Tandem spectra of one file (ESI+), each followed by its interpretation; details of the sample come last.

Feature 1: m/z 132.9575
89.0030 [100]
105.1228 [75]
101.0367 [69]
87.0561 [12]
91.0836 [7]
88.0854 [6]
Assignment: Likely inorganic or metal-containing ion. This scan alone may not settle the call. Confidence 0.69. RT 10.6 min.

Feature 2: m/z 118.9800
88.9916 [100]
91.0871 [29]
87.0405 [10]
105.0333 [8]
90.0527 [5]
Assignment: Likely inorganic or metal-containing ion. This scan alone may not settle the call. Confidence 0.78. RT 10.6 min.

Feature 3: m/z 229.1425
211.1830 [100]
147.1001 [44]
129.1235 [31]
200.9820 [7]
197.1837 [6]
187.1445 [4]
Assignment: Tentative composition C12H21O4+. This scan alone may not settle the call. Some main peaks are unassigned, so the spectrum may be mixed. RT 10.6 min.

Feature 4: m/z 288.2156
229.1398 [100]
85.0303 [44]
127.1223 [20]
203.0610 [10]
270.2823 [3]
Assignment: The ion is C15H30NO4+. Some main peaks are unassigned, so the spectrum may be mixed. RT 10.6 min.

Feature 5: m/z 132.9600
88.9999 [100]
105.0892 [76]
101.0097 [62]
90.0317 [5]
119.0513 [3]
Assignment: Likely inorganic or metal-containing ion. This scan alone may not settle the call. Confidence 0.78. RT 10.6 min.

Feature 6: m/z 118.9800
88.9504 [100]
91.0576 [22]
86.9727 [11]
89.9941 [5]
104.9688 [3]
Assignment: Likely inorganic or metal-containing ion. Confidence 0.80. RT 10.6 min.

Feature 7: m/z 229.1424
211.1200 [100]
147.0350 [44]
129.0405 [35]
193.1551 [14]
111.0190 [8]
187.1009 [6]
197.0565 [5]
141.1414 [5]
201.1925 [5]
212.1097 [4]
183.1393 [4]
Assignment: The ion is C12H21O4+. This scan alone may not settle the call. Some main peaks are unassigned, so the spectrum may be mixed. RT 10.6 min.

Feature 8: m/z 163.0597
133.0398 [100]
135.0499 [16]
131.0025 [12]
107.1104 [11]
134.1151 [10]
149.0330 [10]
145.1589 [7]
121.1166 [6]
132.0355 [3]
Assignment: Tentative composition C6H11O5+. This scan alone may not settle the call. Some main peaks are unassigned, so the spectrum may be mixed. RT 10.6 min.

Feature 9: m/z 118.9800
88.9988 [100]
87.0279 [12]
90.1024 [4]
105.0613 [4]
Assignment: Likely inorganic or metal-containing ion. This scan alone may not settle the call. Confidence 0.78. RT 10.6 min.

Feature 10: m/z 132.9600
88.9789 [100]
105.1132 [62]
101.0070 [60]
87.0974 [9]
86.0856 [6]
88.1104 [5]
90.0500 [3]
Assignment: Likely inorganic or metal-containing ion. This scan alone may not settle the call. Confidence 0.78. RT 10.6 min.

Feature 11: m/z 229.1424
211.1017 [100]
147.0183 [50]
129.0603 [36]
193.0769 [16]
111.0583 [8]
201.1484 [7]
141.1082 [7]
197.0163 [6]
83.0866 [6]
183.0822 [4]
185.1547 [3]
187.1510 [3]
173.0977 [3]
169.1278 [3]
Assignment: Tentative composition C12H21O4+. This scan alone may not settle the call. Some main peaks are unassigned, so the spectrum may be mixed. RT 10.6 min.

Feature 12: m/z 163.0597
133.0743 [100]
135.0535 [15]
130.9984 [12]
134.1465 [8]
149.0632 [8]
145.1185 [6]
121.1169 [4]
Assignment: Tentative composition C6H11O5+. This scan alone may not settle the call. Some main peaks are unassigned, so the spectrum may be mixed. RT 10.6 min.

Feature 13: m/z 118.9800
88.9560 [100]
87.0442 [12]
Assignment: Likely inorganic or metal-containing ion. This scan alone may not settle the call. Confidence 0.78. RT 10.6 min.

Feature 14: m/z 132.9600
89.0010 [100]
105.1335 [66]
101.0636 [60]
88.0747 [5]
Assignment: Likely inorganic or metal-containing ion. This scan alone may not settle the call. Confidence 0.78. RT 10.6 min.

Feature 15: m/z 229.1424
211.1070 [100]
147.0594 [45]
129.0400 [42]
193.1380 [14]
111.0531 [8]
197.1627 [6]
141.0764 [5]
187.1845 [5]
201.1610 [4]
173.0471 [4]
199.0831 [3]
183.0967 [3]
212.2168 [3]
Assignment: The ion is C12H21O4+. This scan alone may not settle the call. Some main peaks are unassigned, so the spectrum may be mixed. RT 10.6 min.

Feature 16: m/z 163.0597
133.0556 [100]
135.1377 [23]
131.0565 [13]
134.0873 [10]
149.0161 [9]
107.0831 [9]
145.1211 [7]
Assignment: Tentative composition C6H11O5+. This scan alone may not settle the call. Some main peaks are unassigned, so the spectrum may be mixed. RT 10.6 min.

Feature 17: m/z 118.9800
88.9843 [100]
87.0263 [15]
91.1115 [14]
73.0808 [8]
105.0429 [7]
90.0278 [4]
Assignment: Likely inorganic or metal-containing ion. This scan alone may not settle the call. Confidence 0.78. RT 10.6 min.

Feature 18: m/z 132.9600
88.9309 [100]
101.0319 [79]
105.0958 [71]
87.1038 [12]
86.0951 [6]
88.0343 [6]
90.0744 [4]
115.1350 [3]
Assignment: Likely inorganic or metal-containing ion. This scan alone may not settle the call. Confidence 0.78. RT 10.6 min.

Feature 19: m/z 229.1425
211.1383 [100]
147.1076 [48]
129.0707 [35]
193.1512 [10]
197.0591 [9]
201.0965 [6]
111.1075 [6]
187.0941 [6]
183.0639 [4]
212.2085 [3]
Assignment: Tentative composition C12H21O4+. This scan alone may not settle the call. Some main peaks are unassigned, so the spectrum may be mixed. RT 10.6 min.

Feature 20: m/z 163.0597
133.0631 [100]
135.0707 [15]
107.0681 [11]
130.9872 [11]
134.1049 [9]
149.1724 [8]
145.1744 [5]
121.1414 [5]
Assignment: Tentative composition C6H11O5+. This scan alone may not settle the call. Some main peaks are unassigned, so the spectrum may be mixed. RT 10.6 min.

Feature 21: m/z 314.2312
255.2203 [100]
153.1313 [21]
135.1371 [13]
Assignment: Tentative composition C17H32NO4+. This scan alone may not settle the call. Confidence 0.61. RT 10.6 min.

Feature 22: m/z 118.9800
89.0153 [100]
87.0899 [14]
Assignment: Likely inorganic or metal-containing ion. This scan alone may not settle the call. Confidence 0.78. RT 10.6 min.

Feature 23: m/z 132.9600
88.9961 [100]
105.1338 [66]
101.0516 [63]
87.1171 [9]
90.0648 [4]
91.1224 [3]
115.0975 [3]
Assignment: Likely inorganic or metal-containing ion. This scan alone may not settle the call. Confidence 0.78. RT 10.6 min.

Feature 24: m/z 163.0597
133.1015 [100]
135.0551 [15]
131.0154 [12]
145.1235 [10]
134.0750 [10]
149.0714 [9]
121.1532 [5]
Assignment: Tentative composition C6H11O5+. This scan alone may not settle the call. Some main peaks are unassigned, so the spectrum may be mixed. RT 10.7 min.

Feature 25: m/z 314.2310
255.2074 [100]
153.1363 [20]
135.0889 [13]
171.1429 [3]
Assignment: Tentative composition C17H32NO4+. This scan alone may not settle the call. Some main peaks are unassigned, so the spectrum may be mixed. RT 10.7 min.

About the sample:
Species: Homo sapiens
Instrument: LTQ Orbitrap Velos (Thermo Scientific)
Study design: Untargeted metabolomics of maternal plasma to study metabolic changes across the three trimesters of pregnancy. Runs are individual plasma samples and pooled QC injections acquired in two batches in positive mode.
Material: maternal plasma
Data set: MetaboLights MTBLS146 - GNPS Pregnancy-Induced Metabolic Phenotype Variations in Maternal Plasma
